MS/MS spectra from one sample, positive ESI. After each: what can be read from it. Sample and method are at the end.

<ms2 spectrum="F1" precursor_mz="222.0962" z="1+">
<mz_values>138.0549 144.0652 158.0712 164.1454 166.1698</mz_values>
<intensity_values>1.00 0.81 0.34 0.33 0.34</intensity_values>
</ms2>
Ion C8H16NO6+, likely [M+H]+ of C8H15NO6; structure open. Likely class: Organooxygen compounds. Estimated probability 0.77. Retention time: 6.7 min. CE 35.
Structure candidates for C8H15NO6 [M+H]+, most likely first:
- N-Acetyl-D-Mannosamine, CC(=O)NC(C=O)C(O)C(O)C(O)CO (30%)
- N-acetylglucosamine, CC(=O)NC1C(O)OC(CO)C(O)C1O (30%)
- something else (40%)
Annotated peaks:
- 138.0549 C7H8NO2+
- 144.0652 C6H10NO3+

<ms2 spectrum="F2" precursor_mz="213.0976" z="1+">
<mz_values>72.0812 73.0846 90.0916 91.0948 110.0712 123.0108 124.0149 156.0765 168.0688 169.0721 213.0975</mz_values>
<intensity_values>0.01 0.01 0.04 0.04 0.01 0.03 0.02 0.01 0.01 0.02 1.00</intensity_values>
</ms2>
The ion is C7H18NO4S+. What was isolated is the M+1 isotope of that ion. Retention time: 6.7 min. CE 35.

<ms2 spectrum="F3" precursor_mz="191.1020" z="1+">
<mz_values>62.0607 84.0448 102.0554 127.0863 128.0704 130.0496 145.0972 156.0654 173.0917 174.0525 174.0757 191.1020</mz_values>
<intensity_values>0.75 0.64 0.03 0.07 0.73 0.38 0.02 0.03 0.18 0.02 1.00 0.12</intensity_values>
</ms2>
[M+H]+ of C7H14N2O4; best candidate, uncertain: n5-(2-hydroxyethyl)-l-glutamine, NC(CCC(=O)NCCO)C(=O)O. Likely class: Carboxylic acids and derivatives. Estimated probability 0.65. Retention time: 6.7 min. CE 35.
Structure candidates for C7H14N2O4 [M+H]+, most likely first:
- n5-(2-hydroxyethyl)-l-glutamine, NC(CCC(=O)NCCO)C(=O)O (65%)
- 2-amino-5-(2-aminoethoxy)-5-oxopentanoic acid, NCCOC(=O)CCC(N)C(=O)O (12%)
- something else (23%)
Annotated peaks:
- 62.0607 C2H8NO+
- 84.0448 C4H6NO+
- 127.0863 C6H11N2O+
- 128.0704 C6H10NO2+
- 130.0496 C5H8NO3+
- 173.0917 C7H13N2O3+
- 174.0757 C7H12NO4+
- 191.1020 precursor

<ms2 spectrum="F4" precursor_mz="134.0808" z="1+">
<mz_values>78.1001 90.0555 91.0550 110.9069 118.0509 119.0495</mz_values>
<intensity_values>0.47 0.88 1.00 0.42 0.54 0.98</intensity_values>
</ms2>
Tentative composition C5H12NO3+. Much of the strong signal is not assigned to this ion. Retention time: 6.8 min. CE 35.

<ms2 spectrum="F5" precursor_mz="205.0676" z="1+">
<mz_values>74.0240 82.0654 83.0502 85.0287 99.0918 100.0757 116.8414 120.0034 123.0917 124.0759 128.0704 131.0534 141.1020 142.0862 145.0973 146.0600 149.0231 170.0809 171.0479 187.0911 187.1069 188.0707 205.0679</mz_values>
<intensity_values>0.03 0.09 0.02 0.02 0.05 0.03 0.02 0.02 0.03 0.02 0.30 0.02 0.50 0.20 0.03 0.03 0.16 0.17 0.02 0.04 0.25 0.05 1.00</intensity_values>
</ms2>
Tentative composition C6H14NaO6+. Much of the strong signal is not assigned to this ion. Retention time: 6.8 min. CE 35.

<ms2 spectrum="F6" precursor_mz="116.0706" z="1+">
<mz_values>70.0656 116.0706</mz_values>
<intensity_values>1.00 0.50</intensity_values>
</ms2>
The ion is C5H10NO2+. Likely class: Carboxylic acids and derivatives. A better scan would help confirm this. Estimated probability 0.98. Retention time: 6.9 min. CE 35.
Structure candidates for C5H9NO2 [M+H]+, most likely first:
- Proline, O=C(O)C1CCCN1 (29%)
- something else (71%)
Annotated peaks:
- 70.0656 C4H8N+
- 116.0706 precursor

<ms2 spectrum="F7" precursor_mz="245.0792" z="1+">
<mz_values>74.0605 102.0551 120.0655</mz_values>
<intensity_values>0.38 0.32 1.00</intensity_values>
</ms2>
Formula candidates: C6H17N2O6S+ (100% of fragment height). Low-mass fragments fit 120.0655 C4H10NO3+, 102.0551 C4H8NO2+, 74.0605 C3H8NO+. Retention time: 6.9 min. CE 35.

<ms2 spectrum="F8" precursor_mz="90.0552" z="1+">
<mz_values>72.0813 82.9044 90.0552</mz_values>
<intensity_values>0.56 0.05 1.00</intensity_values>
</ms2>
The ion is C3H8NO2+. A better scan would help confirm this. Retention time: 7.0 min. CE 35.

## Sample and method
Sample origin: Mus musculus
Mass spectrometer: Thermo Q Exactive Orbitrap
Genotype: wild type dam
Time: embryonic day 18
Treatment: 13C-glucose infusion of dam for 3 hours
Health: normal pregnancy (euglycemic)
Material: fetal brain
Project: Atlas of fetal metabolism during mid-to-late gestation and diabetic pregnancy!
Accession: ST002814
